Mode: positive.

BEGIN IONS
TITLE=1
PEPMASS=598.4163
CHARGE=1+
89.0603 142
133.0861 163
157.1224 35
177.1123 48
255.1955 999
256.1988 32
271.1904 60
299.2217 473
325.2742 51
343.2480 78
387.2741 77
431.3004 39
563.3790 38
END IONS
Ion C29H60NO11+, likely [M+NH4]+ of C29H56O11; structure open. It comes off at 2502 s.
Annotated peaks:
- 89.0603 C4H9O2+
- 133.0861 C6H13O3+
- 177.1123 C8H17O4+
- 255.1955 C15H27O3+
- 271.1904 C15H27O4+
- 299.2217 C17H31O4+
- 325.2742 C20H37O3+
Ranked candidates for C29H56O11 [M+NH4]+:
- O=C(O)CCCCCCCCCCCCCC(=O)OCCOCCOCCOCCOCCOCCOCCO (in silico): 9%
- CC(=CCCCCCCCCCOCCOCCOCCOCCOCCOCCOCCOCCO)C(=O)O (in silico): 3%
- none of these: 88%

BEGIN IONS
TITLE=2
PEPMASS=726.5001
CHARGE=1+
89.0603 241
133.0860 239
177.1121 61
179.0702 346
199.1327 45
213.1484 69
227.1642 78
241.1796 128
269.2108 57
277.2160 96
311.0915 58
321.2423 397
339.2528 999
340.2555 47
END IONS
Ion C36H72NO13+, likely [M+NH4]+ of C36H68O13; structure open. It comes off at 2502 s.
Annotated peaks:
- 89.0603 C4H9O2+
- 133.0860 C6H13O3+
- 177.1121 C8H17O4+
- 179.0702 C10H11O3+
- 199.1327 C11H19O3+
- 213.1484 C12H21O3+
- 227.1642 C13H23O3+
- 241.1796 C14H25O3+
- 269.2108 C16H29O3+
- 277.2160 C18H29O2+
- 311.0915 C18H15O5+
- 321.2423 C20H33O3+
- 339.2528 C20H35O4+

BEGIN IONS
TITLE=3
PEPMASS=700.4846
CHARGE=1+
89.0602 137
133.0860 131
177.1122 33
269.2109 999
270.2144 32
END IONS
Tentative composition C34H70NO13+. It comes off at 2504 s.
Annotated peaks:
- 89.0602 C4H9O2+
- 133.0860 C6H13O3+
- 269.2109 C16H29O3+

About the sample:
Organism: Aspergillus nidulans
Mass spectrometer: Q Exactive
Preparation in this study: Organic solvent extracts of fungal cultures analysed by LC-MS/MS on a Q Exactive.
Run details: strain: FGSC A4; genotype: rpdA knockdown; extract: organic solvent extract
Dataset: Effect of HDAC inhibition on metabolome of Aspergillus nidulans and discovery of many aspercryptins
